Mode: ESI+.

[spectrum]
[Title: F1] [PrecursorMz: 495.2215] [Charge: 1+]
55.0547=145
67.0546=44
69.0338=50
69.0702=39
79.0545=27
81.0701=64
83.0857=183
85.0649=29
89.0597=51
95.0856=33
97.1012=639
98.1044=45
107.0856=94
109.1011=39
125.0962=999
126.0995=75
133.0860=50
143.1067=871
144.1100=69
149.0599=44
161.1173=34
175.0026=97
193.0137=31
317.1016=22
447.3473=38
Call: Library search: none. Formula candidates: C25H35O10+ 0.27. Small ions: 107.0856 C8H11+, 97.1012 C7H13+, 89.0597 C4H9O2+, 83.0857 C6H11+, 81.0701 C6H9+, 55.0547 C4H7+. Retention time: 205 s.

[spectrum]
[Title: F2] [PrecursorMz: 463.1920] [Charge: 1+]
81.0701=117 [C6H9+]
85.0285=230 [C4H5O2+]
93.0699=70 [C7H9+]
95.0856=113 [C7H11+]
107.0856=77 [C8H11+]
109.1013=75 [C8H13+]
113.0233=89 [C5H5O3+]
119.0855=70 [C9H11+]
121.1012=78 [C9H13+]
126.0220=170
133.1011=75 [C10H13+]
141.0182=535 [C6H5O4+]
147.1169=86 [C11H15+]
149.0598=134 [C9H9O2+]
161.1327=70 [C12H17+]
163.0754=81 [C10H11O2+]
165.0912=111 [C10H13O2+]
191.1066=676 [C12H15O2+]
192.1098=79
201.1642=78 [C15H21+]
205.1224=523 [C13H17O2+]
206.1263=71
217.1227=168 [C14H17O2+]
245.1553=93 [C16H21O2+]
287.2000=364
288.2035=76
347.1106=134 [C16H20NaO7+]
463.1932=999 [C22H32NaO9+ (precursor)]
Call: Best ion formula, uncertain: C22H32NaO9+. This scan alone may not settle the call. Estimated probability 0.76. Retention time: 205 s.

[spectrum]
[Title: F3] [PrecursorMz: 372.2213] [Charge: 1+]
67.0546=171 [C5H7+]
69.0703=169 [C5H9+]
79.0545=320 [C6H7+]
81.0701=283 [C6H9+]
83.0494=103 [C5H7O+]
83.0857=94 [C6H11+]
89.0598=290
93.0700=408 [C7H9+]
95.0856=332 [C7H11+]
107.0856=297 [C8H11+]
109.1013=202 [C8H13+]
121.0649=112 [C8H9O+]
121.1013=385 [C9H13+]
122.0271=999 [C3H8NO2S+]
125.0599=94 [C7H9O2+]
132.0114=182 [C4H6NO2S+]
133.0860=140
135.0805=108 [C9H11O+]
135.1169=201 [C10H15+]
139.0754=117 [C8H11O2+]
149.0963=93 [C10H13O+]
153.0910=96 [C9H13O2+]
191.1795=606 [C14H23+]
192.1831=105
215.1799=121 [C16H23+]
312.1987=160 [C17H30NO2S+ (loss of C2H4O2)]
326.2143=125 [C18H32NO2S+ (loss of CH2O2)]
372.2209=222 [C19H34NO4S+ (precursor)]
Call: C19H34NO4S+; most likely C19H33NO4S as [M+H]+. No structure assigned. Estimated probability 0.86. Retention time: 206 s.

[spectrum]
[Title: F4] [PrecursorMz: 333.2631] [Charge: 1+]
57.0704=358 [C4H9+]
67.0546=461 [C5H7+]
69.0703=277 [C5H9+]
71.0859=187 [C5H11+]
81.0701=703 [C6H9+]
83.0857=195 [C6H11+]
85.1013=177 [C6H13+]
93.0700=236 [C7H9+]
95.0856=610 [C7H11+]
97.1013=210 [C7H13+]
105.0336=141 [C7H5O+]
107.0856=211 [C8H11+]
109.1013=437 [C8H13+]
113.0961=229 [C7H13O+]
121.1013=338 [C9H13+]
123.1169=210 [C9H15+]
125.0961=177 [C8H13O+]
127.1118=194 [C8H15O+]
133.1012=168 [C10H13+]
135.1169=248 [C10H15+]
139.1119=133 [C9H15O+]
141.1273=138 [C9H17O+]
149.0599=882
150.0632=134
173.1172=221 [C9H17O3+]
261.2211=184 [C18H29O+ (loss of H8O4)]
279.2313=999 [C18H31O2+ (loss of 3 H2O)]
280.2348=235
Call: Tentatively 9,10,11-trihydroxyoctadecanoic acid, CCCCCCCC(O)C(O)C(O)CCCCCCCC(=O)O or a related isomer (C18H36O5, [M+H]+). Class: Fatty Acyls. Estimated probability 0.68. Retention time: 206 s.
Possible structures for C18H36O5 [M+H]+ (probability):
9,10,11-trihydroxyoctadecanoic acid, CCCCCCCC(O)C(O)C(O)CCCCCCCC(=O)O (0.12)
Isophloionolic acid, O=C(O)CCCCCCCC(O)C(O)CCCCCCCCO (0.05)
9,10,12-trihydroxyoctadecanoic acid, CCCCCCC(O)CC(O)C(O)CCCCCCCC(=O)O (0.03)
other (0.80)

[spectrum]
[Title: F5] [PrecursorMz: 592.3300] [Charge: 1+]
55.0548=84 [C4H7+]
67.0546=114 [C5H7+]
69.0702=100 [C5H9+]
81.0701=91 [C6H9+]
83.0857=200 [C6H11+]
85.0286=251 [C4H5O2+]
95.0856=95 [C7H11+]
97.1013=258 [C7H13+]
107.0857=105 [C8H11+]
109.1014=87 [C8H13+]
111.0806=97 [C7H11O+]
125.0962=388 [C8H13O+]
130.0863=84
143.0704=122 [C7H11O3+]
153.0911=77 [C9H13O2+]
171.1020=103 [C9H15O3+]
175.0969=120 [C8H15O4+]
189.1122=315 [C9H17O4+]
199.0966=110 [C10H15O4+]
213.1122=286 [C11H17O4+]
227.1281=999 [C12H19O4+]
228.1315=118
245.1380=166 [C12H21O5+]
369.1904=82 [C19H29O7+]
387.2016=227 [C19H31O8+]
399.2384=106 [C21H35O7+]
401.2179=106 [C20H33O8+]
415.2327=100 [C21H35O8+]
Call: Best ion formula, uncertain: C28H50NO12+. Retention time: 206 s.

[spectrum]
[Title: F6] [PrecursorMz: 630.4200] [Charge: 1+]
69.0703=173 [C5H9+]
81.0701=165 [C6H9+]
83.0858=100 [C6H11+]
89.0598=266 [C4H9O2+]
95.0856=185 [C7H11+]
107.0856=114 [C8H11+]
109.1013=222 [C8H13+]
111.1170=85 [C8H15+]
121.1012=128 [C9H13+]
127.1118=320 [C8H15O+]
133.0860=177 [C6H13O3+]
135.1168=108 [C10H15+]
141.0183=381 [C6H5O4+]
147.1168=104 [C11H15+]
149.1326=103 [C11H17+]
161.1328=106 [C12H17+]
175.1484=90 [C13H19+]
189.1638=83 [C14H21+]
201.1639=115 [C15H21+]
203.1797=103 [C15H23+]
215.1797=134 [C16H23+]
255.2109=177 [C19H27+]
365.3204=476
366.3239=129
383.3312=999
384.3346=274
400.3296=162
401.3389=105
Call: C33H60NO10+; most likely C33H56O10 as [M+NH4]+. No structure assigned. Class: Steroids and steroid derivatives. Estimated probability 0.94. Retention time: 207 s.

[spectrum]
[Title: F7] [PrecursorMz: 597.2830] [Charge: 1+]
69.0703=277 [C5H9+]
81.0701=437 [C6H9+]
83.0858=283 [C6H11+]
89.0599=576 [C4H9O2+]
93.0700=234 [C7H9+]
95.0856=412 [C7H11+]
97.1012=241 [C7H13+]
99.0439=221 [C5H7O2+]
107.0855=355 [C8H11+]
109.1012=403 [C8H13+]
119.0857=204 [C9H11+]
121.1012=221 [C9H13+]
125.0963=450 [C8H13O+]
127.1120=255 [C8H15O+]
133.0862=287 [C6H13O3+]
133.1012=201 [C10H13+]
135.1173=214 [C10H15+]
141.0181=228 [C6H5O4+]
147.1169=268 [C11H15+]
161.1331=196 [C12H17+]
165.0913=398 [C10H13O2+]
175.1485=194 [C13H19+]
211.0947=418 [C7H19N2OS2+]
291.1172=400
366.3235=292
384.3351=471
409.1804=335 [C17H33N2O5S2+]
597.2869=999 [C26H49N2O9S2+ (precursor)]
Call: Best ion formula, uncertain: C26H49N2O9S2+. This scan alone may not settle the call. Estimated probability 0.63. Retention time: 207 s.

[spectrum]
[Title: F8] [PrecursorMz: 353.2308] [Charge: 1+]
67.0546=34 [C5H7+]
69.0702=28
71.0858=38 [C5H11+]
81.0701=60 [C6H9+]
85.0285=28
93.0700=59 [C7H9+]
95.0857=61 [C7H11+]
97.0649=27
97.1012=25
99.0440=35 [C5H7O2+]
99.0805=222 [C6H11O+]
105.0336=93 [C7H5O+]
107.0857=44 [C8H11+]
109.1012=34 [C8H13+]
113.0598=143 [C6H9O2+]
121.1014=35 [C9H13+]
125.0962=31 [C8H13O+]
127.0754=258 [C7H11O2+]
133.1013=28
145.1011=26
149.0598=746 [C9H9O2+]
163.0756=93 [C10H11O2+]
171.1017=177 [C9H15O3+]
187.1327=59 [C10H19O3+]
231.0629=59
317.2109=28
335.2202=65 [C18H32NaO4+ (loss of H2O)]
353.2302=999 [C18H34NaO5+ (precursor)]
Call: Best ion formula, uncertain: C18H34NaO5+. Estimated probability 0.79. Retention time: 207 s.

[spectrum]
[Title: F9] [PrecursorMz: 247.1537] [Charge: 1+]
57.0704=194 [C4H9+]
71.0131=197 [C3H3O2+]
89.0234=999 [C3H5O3+]
90.0268=37
124.0870=69
145.0860=113 [C7H13O3+]
Call: Tentatively dibutyl (s)-malate, CCCCOC(=O)CC(O)C(=O)OCCCC (C12H22O5, [M+H]+). Class: Hydroxy acids and derivatives. Estimated probability 0.67. Retention time: 207 s.
Possible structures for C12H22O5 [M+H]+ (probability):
dibutyl (s)-malate, CCCCOC(=O)CC(O)C(=O)OCCCC (0.67)
other (0.33)

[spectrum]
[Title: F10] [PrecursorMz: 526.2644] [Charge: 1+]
81.0700=75 [C6H9+]
85.0286=126 [C4H5O2+]
89.0599=86 [C4H9O2+]
95.0492=74 [C6H7O+]
95.0856=74 [C7H11+]
107.0856=67 [C8H11+]
109.1014=76 [C8H13+]
113.0235=72 [C5H5O3+]
125.0962=63 [C8H13O+]
133.0862=58 [C6H13O3+]
141.0183=439 [C6H5O4+]
149.0598=73 [C9H9O2+]
159.0289=80 [C6H7O5+]
163.0753=64 [C10H11O2+]
165.0913=87 [C10H13O2+]
191.1067=464 [C12H15O2+]
192.1101=63
205.1225=530 [C13H17O2+]
206.1256=61
217.1228=110 [C14H17O2+]
227.1442=57 [C16H19O+]
245.1540=231 [C16H21O2+]
246.1571=54
287.2001=999 [C19H27O2+]
288.2037=218
447.3474=52
463.2328=447 [C25H35O8+ (loss of CH5NO2)]
464.2360=153
Call: C26H40NO10+; most likely C26H36O10 as [M+NH4]+. No structure assigned. Class: Prenol lipids. Estimated probability 0.85. Retention time: 208 s.

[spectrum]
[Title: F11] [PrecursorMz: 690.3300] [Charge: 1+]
67.0546=171 [C5H7+]
79.0545=75 [C6H7+]
81.0701=70 [C6H9+]
91.0543=146 [C7H7+]
93.0701=88 [C7H9+]
95.0492=319 [C6H7O+]
105.0700=99 [C8H9+]
117.0699=156 [C9H9+]
129.0700=128 [C10H9+]
131.0856=196 [C10H11+]
141.0700=147 [C11H9+]
143.0858=130 [C11H11+]
145.1012=67 [C11H13+]
155.0857=117 [C12H11+]
167.0856=118 [C13H11+]
169.1013=331 [C13H13+]
170.1082=80
173.0963=65 [C12H13O+]
183.1171=70 [C14H15+]
193.1014=74 [C15H13+]
195.1169=235 [C15H15+]
209.1329=80 [C16H17+]
211.1483=116 [C16H19+]
235.1487=101 [C18H19+]
253.1587=999 [C18H21O+]
254.1621=178
313.1794=291 [C20H25O3+]
314.1830=61
Call: C32H52NO15+; most likely C32H48O15 as [M+NH4]+. No structure assigned. Estimated probability 0.82. Retention time: 208 s.

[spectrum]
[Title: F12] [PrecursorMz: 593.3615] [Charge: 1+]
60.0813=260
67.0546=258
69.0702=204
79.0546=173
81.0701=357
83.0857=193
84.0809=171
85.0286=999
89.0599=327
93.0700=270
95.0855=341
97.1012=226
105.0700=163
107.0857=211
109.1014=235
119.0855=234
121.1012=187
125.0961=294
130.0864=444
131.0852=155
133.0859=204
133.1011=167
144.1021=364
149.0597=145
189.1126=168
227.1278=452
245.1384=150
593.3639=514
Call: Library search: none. Formula: undetermined. Small ions: 133.1011 C10H13+, 131.0852 C10H11+, 121.1012 C9H13+, 119.0855 C9H11+, 109.1014 C8H13+, 107.0857 C8H11+, 105.0700 C8H9+, 97.1012 C7H13+, 95.0855 C7H11+, 93.0700 C7H9+, 89.0599 C4H9O2+, 85.0286 C4H5O2+, 84.0809 C5H10N+, 83.0857 C6H11+, 81.0701 C6H9+, 79.0546 C6H7+, 69.0702 C5H9+, 67.0546 C5H7+, 60.0813 C3H10N+. Commonly read as 89.0599 (polyethylene glycol unit), 85.0286 (the acylcarnitine marker), 84.0809 (lysine or pipecolate immonium), though other structures fit. Retention time: 209 s.

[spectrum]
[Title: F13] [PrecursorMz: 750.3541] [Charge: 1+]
67.0546=125 [C5H7+]
79.0544=142 [C6H7+]
81.0700=113 [C6H9+]
83.0493=175 [C5H7O+]
91.0543=245 [C7H7+]
93.0699=187 [C7H9+]
95.0492=999 [C6H7O+]
105.0699=154 [C8H9+]
117.0699=205 [C9H9+]
121.0648=103 [C8H9O+]
129.0698=209 [C10H9+]
131.0855=193 [C10H11+]
141.0698=134 [C11H9+]
143.0856=170 [C11H11+]
147.0804=109 [C10H11O+]
155.0856=150 [C12H11+]
167.0856=192 [C13H11+]
169.1012=240 [C13H13+]
183.1167=123 [C14H15+]
193.1012=106 [C15H13+]
195.1168=526 [C15H15+]
211.1481=331 [C16H19+]
235.1484=173 [C18H19+]
253.1586=829 [C18H21O+]
254.1619=148
313.1791=558 [C20H25O3+]
314.1826=109
373.2010=132 [C22H29O5+]
Call: C34H56NO17+; most likely C34H52O17 as [M+NH4]+. No structure assigned. Estimated probability 0.75. Retention time: 209 s.

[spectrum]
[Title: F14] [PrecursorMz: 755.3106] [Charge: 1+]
67.0546=267 [C5H7+]
79.0545=401 [C6H7+]
81.0701=295 [C6H9+]
83.0493=292 [C5H7O+]
89.0597=190 [C4H9O2+]
91.0543=548 [C7H7+]
93.0701=587 [C7H9+]
95.0492=727 [C6H7O+]
105.0700=342 [C8H9+]
109.0650=174 [C7H9O+]
117.0699=413 [C9H9+]
119.0855=222 [C9H11+]
129.0700=403 [C10H9+]
131.0856=440 [C10H11+]
141.0699=267 [C11H9+]
143.0854=268 [C11H11+]
145.1009=205 [C11H13+]
147.0802=172 [C10H11O+]
155.0854=268 [C12H11+]
167.0857=471 [C13H11+]
169.1014=366 [C13H13+]
193.1013=163 [C15H13+]
195.1170=999 [C15H15+]
196.1208=178
253.1586=942 [C18H21O+]
313.1799=205 [C20H25O3+]
695.2835=197
755.3068=211 [C34H52NaO17+ (precursor)]
Call: Best ion formula, uncertain: C34H52NaO17+. This ion alone may not settle the call. Estimated probability 0.73. Retention time: 209 s.

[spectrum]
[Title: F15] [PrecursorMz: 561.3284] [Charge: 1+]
55.0548=248 [C4H7+]
59.0496=173 [C3H7O+]
67.0547=139 [C5H7+]
69.0703=145 [C5H9+]
79.0545=126 [C6H7+]
81.0701=163 [C6H9+]
83.0857=603 [C6H11+]
95.0856=167 [C7H11+]
97.1013=584 [C7H13+]
107.0857=250 [C8H11+]
109.1015=121 [C8H13+]
111.0806=344 [C7H11O+]
125.0962=999 [C8H13O+]
129.0911=152 [C7H13O2+]
143.1066=136 [C8H15O2+]
153.0914=143 [C9H13O2+]
157.0864=157 [C8H13O3+]
171.1018=141 [C9H15O3+]
175.0967=426 [C8H15O4+]
189.1122=700 [C9H17O4+]
213.1121=382 [C11H17O4+]
227.1280=805 [C12H19O4+]
245.1383=263 [C12H21O5+]
355.2123=237 [C19H31O6+]
369.2279=162 [C20H33O6+]
373.2223=334 [C19H33O7+]
387.2387=184 [C20H35O7+]
401.2174=170 [C20H33O8+]
Call: Best ion formula, uncertain: C28H49O11+. Retention time: 209 s.

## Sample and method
Organism or sample type: Homo sapiens
Acquired on: Q Exactive
Sample: time: day 5; extract: ethanol-water (9:1); method: C18 reverse phase, positive ESI, Q Exactive; material: feces
Accession: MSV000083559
